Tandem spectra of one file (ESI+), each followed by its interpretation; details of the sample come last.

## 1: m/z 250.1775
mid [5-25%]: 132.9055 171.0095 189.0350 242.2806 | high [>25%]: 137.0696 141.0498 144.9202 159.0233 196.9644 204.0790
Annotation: Tentative composition C13H25NNaO2+. Another ion of the same compound would help confirm this. Some main peaks are unassigned, so the spectrum may be mixed. Retention 11.6 min.

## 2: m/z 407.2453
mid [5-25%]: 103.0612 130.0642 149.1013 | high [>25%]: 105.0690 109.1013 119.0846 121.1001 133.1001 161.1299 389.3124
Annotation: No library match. No formula scored well. By mass alone: 109.1013 C8H13+. Retention 13.2 min.

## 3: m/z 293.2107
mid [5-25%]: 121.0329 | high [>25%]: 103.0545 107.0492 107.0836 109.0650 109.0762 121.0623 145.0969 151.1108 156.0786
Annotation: Tentative composition C18H29O3+. Some main peaks are unassigned, so the spectrum may be mixed. Retention 15.2 min.

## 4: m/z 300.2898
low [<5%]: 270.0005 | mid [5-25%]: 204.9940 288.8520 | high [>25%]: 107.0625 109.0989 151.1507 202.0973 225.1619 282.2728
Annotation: Ion formula C18H38NO2+; adduct and structure open. Some main peaks are unassigned, so the spectrum may be mixed. Retention 19.1 min.

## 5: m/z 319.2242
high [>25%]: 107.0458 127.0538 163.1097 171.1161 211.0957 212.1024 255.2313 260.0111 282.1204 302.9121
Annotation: Tentative composition C18H32NaO3+. Another ion of the same compound would help confirm this. Retention 16.0 min.
Peak assignments: 107.0458: C5H8NaO+; 171.1161: C13H15+ (loss of C5H17NaO3); 255.2313: C16H31O2+ (loss of C2HNaO)

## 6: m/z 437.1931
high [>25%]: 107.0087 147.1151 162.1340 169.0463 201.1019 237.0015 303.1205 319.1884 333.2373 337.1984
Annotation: Tentative composition C24H30NaO6+. This scan alone may not settle the call. Retention 14.8 min.

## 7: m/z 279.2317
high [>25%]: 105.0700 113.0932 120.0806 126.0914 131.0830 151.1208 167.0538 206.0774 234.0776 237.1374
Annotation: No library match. No formula scored well. By mass alone: 105.0700 C8H9+. Retention 13.7 min.

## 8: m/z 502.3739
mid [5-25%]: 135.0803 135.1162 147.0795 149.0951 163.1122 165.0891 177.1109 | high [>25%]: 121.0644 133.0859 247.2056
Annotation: Tentatively CCCCCCCCCc1ccc(OCCOCCOCCOCCOCCOCCO)cc1 (C27H48O7, [M+NH4]+). Retention 17.8 min.
Peak assignments: 121.0644: C8H9O+; 135.0803: C9H11O+; 135.1162: C10H15+; 147.0795: C10H11O+; 149.0951: C10H13O+; 163.1122: C11H15O+; 165.0891: C10H13O2+; 247.2056: C17H27O+
Structure candidates for C27H48O7 [M+NH4]+, most likely first: CCCCCCCCCc1ccc(OCCOCCOCCOCCOCCOCCO)cc1 (64%); none of these (36%)

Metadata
Study organism: Environmental
Acquired on: Agilent 6545 LC/Q-TOF
Study design: Ex vivo communities derived from human microbiome samples were incubated with a range of drugs to study microbial drug metabolism. Runs cover drug incubations in several donor communities and in GAM medium with each drug.
Medium: GAM medium
Title: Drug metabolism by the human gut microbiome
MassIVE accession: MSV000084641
